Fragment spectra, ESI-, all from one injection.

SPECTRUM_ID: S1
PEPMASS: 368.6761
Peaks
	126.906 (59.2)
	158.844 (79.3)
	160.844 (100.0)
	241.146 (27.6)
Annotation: Reads as inorganic or metal-containing ion. This scan alone may not settle the call. (p = 0.77). Elutes at 5.2 min.

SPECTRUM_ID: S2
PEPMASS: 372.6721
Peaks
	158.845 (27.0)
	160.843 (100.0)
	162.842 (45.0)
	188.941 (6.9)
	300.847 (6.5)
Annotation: Reads as inorganic or metal-containing ion. This scan alone may not settle the call. (p = 0.78). Elutes at 5.3 min.

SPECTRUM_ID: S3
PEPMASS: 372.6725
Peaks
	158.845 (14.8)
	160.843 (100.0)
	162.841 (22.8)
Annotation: Reads as inorganic or metal-containing ion. This scan alone may not settle the call. (p = 0.78). Elutes at 5.3 min.

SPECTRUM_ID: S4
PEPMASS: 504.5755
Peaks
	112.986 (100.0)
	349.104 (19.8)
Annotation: Reads as inorganic or metal-containing ion. This scan alone may not settle the call. (p = 0.78). Elutes at 5.3 min.

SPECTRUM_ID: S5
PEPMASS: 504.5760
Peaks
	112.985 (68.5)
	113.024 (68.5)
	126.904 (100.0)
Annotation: Reads as inorganic or metal-containing ion. This scan alone may not settle the call. (p = 0.78). Elutes at 5.4 min.

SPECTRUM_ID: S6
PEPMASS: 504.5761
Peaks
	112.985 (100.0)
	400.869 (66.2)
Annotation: Reads as inorganic or metal-containing ion. This scan alone may not settle the call. (p = 0.78). Elutes at 5.4 min.

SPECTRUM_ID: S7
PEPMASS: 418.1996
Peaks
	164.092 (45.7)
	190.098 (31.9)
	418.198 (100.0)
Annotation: Ion formula probably C22H24N7O2-. This scan alone may not settle the call. Elutes at 5.4 min.

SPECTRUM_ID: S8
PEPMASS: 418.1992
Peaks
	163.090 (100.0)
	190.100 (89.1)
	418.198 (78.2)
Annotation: Ion formula probably C22H24N7O2-. This scan alone may not settle the call. Elutes at 5.4 min.

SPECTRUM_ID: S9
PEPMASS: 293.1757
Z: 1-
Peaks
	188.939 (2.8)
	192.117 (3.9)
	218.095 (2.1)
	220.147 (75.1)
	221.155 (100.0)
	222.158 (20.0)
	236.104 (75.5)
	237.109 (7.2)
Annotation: [M-H]- of C17H26O4; a weak lead is CC(C)(C)C1=CC(O)(CCC(=O)O)C=C(C(C)(C)C)C1=O or something close to it. (p = 0.51). Elutes at 5.5 min.
Ranked candidates for C17H26O4 [M-H]-: CC(C)(C)C1=CC(O)(CCC(=O)O)C=C(C(C)(C)C)C1=O (44%); 2-(3,5-ditert-butyl-4-hydroxyphenoxy)propanoic acid, CC(Oc1cc(C(C)(C)C)c(O)c(C(C)(C)C)c1)C(=O)O (10%); other (46%)
Annotated peaks: 220.147: C14H20O2-•; 221.155: C14H21O2-

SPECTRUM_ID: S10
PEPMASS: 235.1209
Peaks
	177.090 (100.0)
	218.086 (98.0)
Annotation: Ion formula probably C11H15N4O2-. This scan alone may not settle the call. (p = 0.77). Elutes at 6.2 min.
Annotated peaks: 177.090: C9H11N3O-•

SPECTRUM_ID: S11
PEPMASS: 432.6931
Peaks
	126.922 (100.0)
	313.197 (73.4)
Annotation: Reads as inorganic or metal-containing ion. This scan alone may not settle the call. (p = 0.78). Elutes at 6.6 min.

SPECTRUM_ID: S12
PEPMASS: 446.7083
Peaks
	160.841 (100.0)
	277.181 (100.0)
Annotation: Reads as inorganic or metal-containing ion. This scan alone may not settle the call. (p = 0.78). Elutes at 6.6 min.

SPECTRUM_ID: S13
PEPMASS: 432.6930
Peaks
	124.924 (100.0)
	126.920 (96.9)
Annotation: Reads as inorganic or metal-containing ion. This scan alone may not settle the call. (p = 0.78). Elutes at 6.6 min.

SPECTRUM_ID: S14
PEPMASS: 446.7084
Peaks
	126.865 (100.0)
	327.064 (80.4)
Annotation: Reads as inorganic or metal-containing ion. This scan alone may not settle the call. (p = 0.78). Elutes at 6.6 min.

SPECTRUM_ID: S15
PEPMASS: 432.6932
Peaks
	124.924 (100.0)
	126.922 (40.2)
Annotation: Reads as inorganic or metal-containing ion. This scan alone may not settle the call. (p = 0.78). Elutes at 6.6 min.

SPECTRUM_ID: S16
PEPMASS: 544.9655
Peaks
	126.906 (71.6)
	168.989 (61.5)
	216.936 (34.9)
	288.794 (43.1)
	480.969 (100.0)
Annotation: Reads as inorganic or metal-containing ion. This scan alone may not settle the call. (p = 0.78). Elutes at 6.7 min.

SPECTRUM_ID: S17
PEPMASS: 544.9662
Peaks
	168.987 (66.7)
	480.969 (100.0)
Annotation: Reads as inorganic or metal-containing ion. This scan alone may not settle the call. (p = 0.78). Elutes at 6.7 min.

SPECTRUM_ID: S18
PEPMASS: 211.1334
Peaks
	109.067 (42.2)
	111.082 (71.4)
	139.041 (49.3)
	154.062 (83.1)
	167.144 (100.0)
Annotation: Composition C12H19O3-; not identified further. This scan alone may not settle the call. Elutes at 6.8 min.

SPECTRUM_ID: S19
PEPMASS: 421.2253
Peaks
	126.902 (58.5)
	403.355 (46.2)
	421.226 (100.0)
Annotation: Ion formula probably C20H37O7S-. This scan alone may not settle the call. Much of the strong signal is not assigned to this ion. Elutes at 7.3 min.

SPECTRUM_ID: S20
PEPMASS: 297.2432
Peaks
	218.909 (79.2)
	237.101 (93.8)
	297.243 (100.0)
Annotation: Composition C18H33O3-; not identified further. This scan alone may not settle the call. Much of the strong signal is not assigned to this ion. Elutes at 7.7 min.

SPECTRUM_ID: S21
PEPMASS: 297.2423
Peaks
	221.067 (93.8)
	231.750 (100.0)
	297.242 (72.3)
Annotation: Composition C18H33O3-; not identified further. This scan alone may not settle the call. Much of the strong signal is not assigned to this ion. Elutes at 7.7 min.

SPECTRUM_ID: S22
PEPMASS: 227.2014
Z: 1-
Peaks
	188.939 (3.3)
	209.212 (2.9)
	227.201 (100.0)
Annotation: Composition C14H27O2-; not identified further. This scan alone may not settle the call. Elutes at 8.0 min.

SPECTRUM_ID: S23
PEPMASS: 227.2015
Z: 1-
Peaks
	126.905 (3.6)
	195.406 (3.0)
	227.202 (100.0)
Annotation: Composition C14H27O2-; not identified further. This scan alone may not settle the call. Elutes at 8.0 min.

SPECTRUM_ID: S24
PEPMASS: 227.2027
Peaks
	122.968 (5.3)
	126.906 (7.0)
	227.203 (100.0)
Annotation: Ion formula probably C14H27O2-. Elutes at 8.0 min.

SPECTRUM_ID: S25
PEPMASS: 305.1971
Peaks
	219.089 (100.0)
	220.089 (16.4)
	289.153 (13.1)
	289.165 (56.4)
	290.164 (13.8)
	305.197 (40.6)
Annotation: Ion formula probably C15H29O6-. This scan alone may not settle the call. Elutes at 8.1 min.

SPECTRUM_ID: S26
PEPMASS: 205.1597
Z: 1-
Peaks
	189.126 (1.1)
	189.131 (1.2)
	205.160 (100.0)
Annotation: Composition C14H21O-; not identified further. This scan alone may not settle the call. Elutes at 8.3 min.

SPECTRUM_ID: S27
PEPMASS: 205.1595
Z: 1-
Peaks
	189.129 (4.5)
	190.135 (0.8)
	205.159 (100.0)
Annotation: [M-H]- of C14H22O; best candidate, uncertain: 2,4-di-tert-Butylphenol, CC(C)(C)c1ccc(O)c(C(C)(C)C)c1. Class: Benzene and substituted derivatives. (p = 0.54). Elutes at 8.3 min.
Ranked candidates for C14H22O [M-H]-: 2,4-di-tert-Butylphenol, CC(C)(C)c1ccc(O)c(C(C)(C)C)c1 (54%); 2,6-Di-tert-butylphenol, CC(C)(C)c1cccc(C(C)(C)C)c1O (9%); 2,5-Di-tert-butylphenol, CC(C)(C)c1ccc(C(C)(C)C)c(O)c1 (6%); other (31%)
Annotated peaks: 189.129: C13H17O-; 205.159: precursor

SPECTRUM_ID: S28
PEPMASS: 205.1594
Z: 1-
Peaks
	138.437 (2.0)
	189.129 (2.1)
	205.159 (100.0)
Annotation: C14H21O-; most likely C14H22O as [M-H]-. No structure assigned. Class: Benzene and substituted derivatives. This scan alone may not settle the call. (p = 0.93). Elutes at 8.3 min.
Ranked candidates for C14H22O [M-H]-: 2,4-di-tert-Butylphenol, CC(C)(C)c1ccc(O)c(C(C)(C)C)c1 (30%); 2,6-Di-tert-butylphenol, CC(C)(C)c1cccc(C(C)(C)C)c1O (17%); 2,5-Di-tert-butylphenol, CC(C)(C)c1ccc(C(C)(C)C)c(O)c1 (15%); 3,5-Di-tert-butylphenol, CC(C)(C)c1cc(O)cc(C(C)(C)C)c1 (7%); 3,4-ditert-butylphenol, CC(C)(C)c1ccc(O)cc1C(C)(C)C (3%); other (28%)
Annotated peaks: 189.129: C13H17O-; 205.159: precursor

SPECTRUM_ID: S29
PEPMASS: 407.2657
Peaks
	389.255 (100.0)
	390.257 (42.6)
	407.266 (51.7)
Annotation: Ion formula probably C20H39O8-. This scan alone may not settle the call. (p = 0.80). Elutes at 8.3 min.
Annotated peaks: 389.255: C20H37O7-; 407.266: precursor

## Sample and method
Organism: Asparagopsis taxiformis
Mass spectrometer: Bruker timsTOF
Study design: Seasonal survey of the red alga Asparagopsis taxiformis at Mediterranean sites, linking metabolite profiles to season and seawater temperature. Extracts of gametophytes were separated into crude and vacuum liquid chromatography fractions and profiled by LC-MS/MS.
Preparation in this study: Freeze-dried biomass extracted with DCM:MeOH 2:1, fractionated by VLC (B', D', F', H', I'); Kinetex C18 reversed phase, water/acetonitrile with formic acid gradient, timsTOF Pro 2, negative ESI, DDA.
Sample metadata: sampling year: 2021; material: gametophyte thalli; time: Summer; site: Shikmona
Study: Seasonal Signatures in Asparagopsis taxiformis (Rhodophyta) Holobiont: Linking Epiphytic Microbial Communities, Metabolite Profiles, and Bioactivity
